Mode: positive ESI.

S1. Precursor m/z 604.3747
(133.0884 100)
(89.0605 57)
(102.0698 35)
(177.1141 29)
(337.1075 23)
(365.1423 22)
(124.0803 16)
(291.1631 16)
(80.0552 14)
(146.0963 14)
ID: By mass alone: 89.0605 C4H9O2+. It comes off at 4.1 min.

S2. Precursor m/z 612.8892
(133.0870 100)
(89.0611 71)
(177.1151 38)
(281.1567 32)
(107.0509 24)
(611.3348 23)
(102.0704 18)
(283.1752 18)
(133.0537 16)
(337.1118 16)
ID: By mass alone: 89.0611 C4H9O2+. It comes off at 4.1 min.

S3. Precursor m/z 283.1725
(107.0504 100) C7H7O+
(263.2153 26)
(211.0772 19) C14H11O2+ (loss of C5H12)
(281.2271 16)
(133.0663 11) C9H9O+
(108.0542 8)
(215.0255 8)
(147.0820 7) C10H11O+
(235.2210 6)
(225.0923 5) C15H13O2+ (loss of C4H10)
ID: Ion formula probably C19H23O2+. Confidence 0.61. It comes off at 4.1 min.

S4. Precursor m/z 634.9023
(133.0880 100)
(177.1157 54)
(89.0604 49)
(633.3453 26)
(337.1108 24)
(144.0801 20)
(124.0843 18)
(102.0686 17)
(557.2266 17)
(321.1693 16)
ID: By mass alone: 89.0604 C4H9O2+. It comes off at 4.1 min.

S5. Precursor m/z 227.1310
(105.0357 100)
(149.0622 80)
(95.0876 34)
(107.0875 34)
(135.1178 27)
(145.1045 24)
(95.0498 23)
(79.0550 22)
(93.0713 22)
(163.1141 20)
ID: C12H19O4+; most likely C12H18O4 as [M+H]+. No structure assigned. Some main peaks are unassigned, so the spectrum may be mixed. It comes off at 4.2 min.

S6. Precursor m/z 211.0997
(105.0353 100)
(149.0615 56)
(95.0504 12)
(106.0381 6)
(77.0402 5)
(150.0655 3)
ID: Candidate ion formulas, none certain: C8H19O4S+ (score 0.70, explains 86%). Top candidate: [M+H]+ of C8H18O4S. If C8H19O4S+: main product ions: 149.0615 C6H13O2S+, 95.0504 C6H7O+, 77.0402 C6H5+. It comes off at 4.2 min.

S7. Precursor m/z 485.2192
(485.2190 100) precursor
(107.0504 12) C7H7O+
(158.9979 8)
(233.0805 6)
(177.0105 6)
(483.2648 4)
(215.0274 4)
(277.1437 3)
(260.1035 3)
(357.1373 3) C20H21O6+
ID: Tentatively OCC1OC(OC(CCCCc2ccc(O)cc2)CCc2ccc(O)cc2)C(O)C(O)C1O or a related isomer (C25H34O8, [M+Na]+). Another ion of the same compound would help confirm this. Confidence 0.58. It comes off at 4.2 min.

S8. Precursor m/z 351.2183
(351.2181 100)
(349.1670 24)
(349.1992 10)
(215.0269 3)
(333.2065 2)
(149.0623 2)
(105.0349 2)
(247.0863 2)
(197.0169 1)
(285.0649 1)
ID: Ion formula probably C20H31O5+. A better scan would help confirm this. It comes off at 4.2 min.

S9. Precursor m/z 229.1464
(105.0350 100) C7H5O+
(149.0611 94) C9H9O2+ (loss of C3H12O2)
(215.0244 26)
(106.0383 13)
(150.0647 13)
(119.0865 11) C9H11+
(197.0161 11)
(105.0707 11) C8H9+
(95.0488 8) C6H7O+
(109.1031 8) C8H13+
ID: C12H21O4+; most likely C12H20O4 as [M+H]+. No structure assigned. A better scan would help confirm this. Confidence 0.71. It comes off at 4.3 min.

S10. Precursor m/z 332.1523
(149.0612 100) C9H9O2+ (piece *CCOC(=O)c1ccccc1)
(105.0343 25) C7H5O+ benzoyl
(209.1191 14) C12H17O3+
(150.0645 8)
(125.0605 5) C7H9O2+
(127.1118 4) C8H15O+
(163.1142 3)
(295.1924 3)
(181.1223 3)
(215.0255 3)
ID: Likely Diethylene glycol dibenzoate, O=C(OCCOCCOC(=O)c1ccccc1)c1ccccc1 (C18H18O5, [M+NH4]+). Likely class: Benzene and substituted derivatives. A better scan would help confirm this. Confidence 0.85. It comes off at 4.3 min.
Ranked candidates for C18H18O5 [M+NH4]+: Diethylene glycol dibenzoate, O=C(OCCOCCOC(=O)c1ccccc1)c1ccccc1 (0.85); something else (0.15)

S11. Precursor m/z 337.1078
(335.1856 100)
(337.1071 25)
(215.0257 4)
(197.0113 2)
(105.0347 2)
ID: Ion formula probably C18H18NaO5+. A better scan would help confirm this. Some main peaks are unassigned, so the spectrum may be mixed. It comes off at 4.3 min.

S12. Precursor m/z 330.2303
(149.0611 100) C9H9O2+
(105.0346 30) C7H5O+
(209.1191 10)
(150.0654 7)
(125.0610 4) C7H9O2+
(163.1142 4)
(191.1105 3)
(181.1243 2)
(95.0500 2)
(106.0381 2)
ID: C17H32NO5+; most likely C17H28O5 as [M+NH4]+. No structure assigned. A better scan would help confirm this. Confidence 0.76. It comes off at 4.4 min.

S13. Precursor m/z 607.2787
(145.0507 100) C6H9O4+
(127.0404 74) C6H7O3+
(103.0401 60) C4H7O3+
(107.0503 41) C7H7O+
(349.1823 38)
(391.1940 32) C18H31O9+
(173.0604 24) C11H9O2+
(163.0625 22)
(307.1703 21) C21H23O2+
(373.1819 20) C18H29O8+
ID: C31H43O12+; most likely C31H42O12 as [M+H]+. No structure assigned. Confidence 0.87. It comes off at 4.4 min.
Ranked candidates for C31H42O12 [M+H]+: CC(O)(CC(=O)O)CC(=O)OCC1OC(OC(CCCCc2ccc(O)cc2)CCc2ccc(O)cc2)C(O)C(O)C1O (in silico) (0.13); something else (0.87)

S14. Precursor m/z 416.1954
(149.0612 100) C9H9O2+
(105.0350 15) C7H5O+
(150.0648 11)
(99.0452 6) C5H7O2+
(233.1049 6)
(193.0880 4)
(89.0609 4)
(145.0501 4)
ID: Ion formula probably C19H30NO9+. Confidence 0.67. It comes off at 4.5 min.
Ranked candidates for C19H26O9 [M+NH4]+: O=C(O)CCC(=O)OCCOCCOCCOCCOC(=O)c1ccccc1 (in silico) (0.17); something else (0.83)

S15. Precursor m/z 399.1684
(149.0612 100) C9H9O2+
(105.0337 33) C7H5O+
(215.0255 25)
(296.1030 18)
(197.0185 13)
(163.0762 12) C10H11O2+
(258.1048 11)
(179.0029 10)
(313.0977 10)
(95.0481 9) C6H7O+
ID: C19H27O9+; most likely C19H26O9 as [M+H]+. No structure assigned. Likely class: Benzene and substituted derivatives. Confidence 0.84. It comes off at 4.5 min.
Ranked candidates for C19H26O9 [M+H]+: O=C(O)CCC(=O)OCCOCCOCCOCCOC(=O)c1ccccc1 (in silico) (0.20); something else (0.80)

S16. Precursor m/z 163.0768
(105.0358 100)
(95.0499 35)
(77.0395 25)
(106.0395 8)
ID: Ion formula C10H11O2+; adduct and structure open. Some main peaks are unassigned, so the spectrum may be mixed. It comes off at 4.5 min.

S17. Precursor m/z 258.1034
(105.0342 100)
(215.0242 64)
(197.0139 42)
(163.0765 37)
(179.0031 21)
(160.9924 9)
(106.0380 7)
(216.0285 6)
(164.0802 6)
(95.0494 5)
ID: Probably not a sample metabolite as such: calcium adduct ion, CaC10H20NO4+. Confidence 0.52. It comes off at 4.6 min.

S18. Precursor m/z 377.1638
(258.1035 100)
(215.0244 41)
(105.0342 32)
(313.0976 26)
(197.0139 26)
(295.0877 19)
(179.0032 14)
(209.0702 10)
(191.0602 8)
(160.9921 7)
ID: Candidate ion formulas, none certain: C18H25N4O3S+ (score 0.18, explains 97%). It comes off at 4.6 min.

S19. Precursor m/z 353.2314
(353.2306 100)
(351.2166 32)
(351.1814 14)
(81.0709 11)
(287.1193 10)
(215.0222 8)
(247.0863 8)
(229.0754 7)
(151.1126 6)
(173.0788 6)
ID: Ion formula probably C20H33O5+. A better scan would help confirm this. It comes off at 4.7 min.

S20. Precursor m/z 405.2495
(125.0968 100) C8H13O+
(189.1135 64) C9H17O4+
(245.1396 54) C12H21O5+
(217.1457 53) C11H21O4+
(387.2385 46) C20H35O7+ (loss of H2O)
(97.1019 43) C7H13+
(227.1295 42) C12H19O4+
(171.1021 25) C9H15O3+
(107.0856 21) C8H11+
(153.0929 14) C9H13O2+
ID: Ion formula probably C20H37O8+. It comes off at 4.7 min.

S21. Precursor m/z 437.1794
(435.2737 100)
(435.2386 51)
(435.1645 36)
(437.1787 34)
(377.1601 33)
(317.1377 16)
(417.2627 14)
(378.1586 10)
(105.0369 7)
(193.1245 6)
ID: C20H30NaO9+; most likely C20H30O9 as [M+Na]+. No structure assigned. Some main peaks are unassigned, so the spectrum may be mixed. It comes off at 4.7 min.

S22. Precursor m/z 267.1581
(267.1586 100) precursor
(149.0596 23) C9H9O2+
(105.0340 23) C7H5O+
(150.9841 11)
(215.0209 9)
(179.0020 8)
(197.0125 7)
(87.0449 7) C4H7O2+
(99.0801 7) C6H11O+
(207.1026 6) C12H15O3+ (loss of C3H8O)
ID: C15H23O4+; most likely C15H22O4 as [M+H]+. No structure assigned. Confidence 0.72. It comes off at 4.7 min.
Ranked candidates for C15H22O4 [M+H]+: 2-(2-butoxyethoxy)ethyl benzoate, CCCCOCCOCCOC(=O)c1ccccc1 (0.13); something else (0.87)

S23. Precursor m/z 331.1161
(149.0609 100) C9H9O2+
(105.0337 33) C7H5O+
(331.1166 29) precursor
(150.0639 10)
(215.0228 5)
(197.0139 2)
ID: C16H20NaO6+; most likely C16H20O6 as [M+Na]+. No structure assigned. Confidence 0.83. It comes off at 4.8 min.
Ranked candidates for C16H20O6 [M+Na]+: 2-[2-(2-prop-2-enoyloxyethoxy)ethoxy]ethyl benzoate, C=CC(=O)OCCOCCOCCOC(=O)c1ccccc1 (0.09); CCOC(=O)CC1(C2(c3ccccc3)OCCO2)OCCO1 (0.08); something else (0.83)

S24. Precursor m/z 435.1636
(245.1393 100)
(227.1286 96) C12H19O4+
(435.1636 80) precursor
(125.0966 70) C8H13O+
(189.1123 56) C9H17O4+
(235.1339 43) C14H19O3+
(171.1020 37) C9H15O3+
(97.1012 30) C7H13+
(377.1579 26)
(175.1120 22) C12H15O+
ID: Ion formula probably C20H28NaO9+. A better scan would help confirm this. Confidence 0.76. It comes off at 4.8 min.

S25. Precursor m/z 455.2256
(455.2246 100) precursor
(267.1216 17)
(211.0936 17) C9H16NaO4+
(245.1399 13) C12H21O5+
(149.0608 10) C9H9O2+
(105.0345 7) C7H5O+
(285.0631 7)
(215.0267 7)
(452.2721 5)
(453.2370 5)
ID: Ion formula probably C21H36NaO9+. It comes off at 4.8 min.

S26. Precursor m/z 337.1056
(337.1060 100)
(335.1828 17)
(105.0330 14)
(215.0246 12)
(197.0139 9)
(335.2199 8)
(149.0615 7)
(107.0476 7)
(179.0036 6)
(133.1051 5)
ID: Ion formula probably C18H18NaO5+. It comes off at 4.8 min.

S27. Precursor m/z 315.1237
(149.0602 100) C9H9O2+
(105.0339 34) C7H5O+
(209.0607 27) C14H9O2+
(150.0636 8)
(153.0703 6) C12H9+
(253.0866 6) C16H13O3+ (loss of C2H6O2)
(210.0647 4)
(181.0642 3)
(106.0374 2)
(152.0636 2)
ID: Tentatively Diethylene glycol dibenzoate, O=C(OCCOCCOC(=O)c1ccccc1)c1ccccc1 (C18H18O5, [M+H]+). Likely class: Benzene and substituted derivatives. Confidence 0.52. It comes off at 4.9 min.
Ranked candidates for C18H18O5 [M+H]+: Diethylene glycol dibenzoate, O=C(OCCOCCOC(=O)c1ccccc1)c1ccccc1 (0.52); O=C(OCCOCCO)c1ccc(C(=O)c2ccccc2)cc1 (in silico) (0.08); something else (0.40)

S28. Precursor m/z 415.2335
(125.0966 100) C8H13O+
(97.1014 71) C7H13+
(227.1292 67) C12H19O4+
(189.1127 59) C9H17O4+
(171.1021 38) C9H15O3+
(415.2338 34) precursor
(83.0852 28) C6H11+
(107.0853 24) C8H11+
(153.0907 17) C9H13O2+
(235.1360 17) C14H19O3+
ID: Ion formula probably C21H35O8+. Confidence 0.67. It comes off at 4.9 min.

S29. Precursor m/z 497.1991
(261.1101 100)
(497.1993 21) precursor
(437.1776 20) C20H30NaO9+ (loss of C2H4O2)
(377.1574 11)
(262.1134 9)
(235.1329 8)
(259.0943 8)
(175.1121 7) C12H15O+
(317.1370 6) C16H22NaO5+
(438.1819 5)
ID: Ion formula probably C22H34NaO11+. A better scan would help confirm this. Confidence 0.71. It comes off at 4.9 min.

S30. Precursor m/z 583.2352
(583.2355 100) precursor
(523.2147 68) C24H36NaO11+ (loss of C2H4O2)
(463.1938 44)
(201.1275 26)
(403.1717 23) C20H28NaO7+
(524.2172 22)
(143.0850 19)
(343.1504 14) C18H24NaO5+
(464.1954 12)
(283.1310 7)
ID: Ion formula probably C26H40NaO13+. Confidence 0.58. It comes off at 5.0 min.

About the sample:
Sample origin: Homo sapiens
Acquired on: maXis
Study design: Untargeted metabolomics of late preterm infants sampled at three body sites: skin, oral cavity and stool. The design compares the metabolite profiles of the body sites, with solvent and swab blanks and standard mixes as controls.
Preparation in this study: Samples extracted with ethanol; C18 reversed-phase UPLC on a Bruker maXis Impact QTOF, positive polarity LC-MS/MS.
Material: oral cavity swab
Clinical group: healthy late preterm infant
Method: C18 RP-UPLC maXis Impact positive mode
